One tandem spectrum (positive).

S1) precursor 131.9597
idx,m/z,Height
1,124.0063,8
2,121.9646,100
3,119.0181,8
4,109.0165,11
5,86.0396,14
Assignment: Reads as inorganic or metal-containing ion. Retention 13.8 min.

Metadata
Organism or sample type: Citrus sinensis
Acquired on: maXis 4G
Strain: Valencia orange
Material: leaf
Extract: ethanol
Title: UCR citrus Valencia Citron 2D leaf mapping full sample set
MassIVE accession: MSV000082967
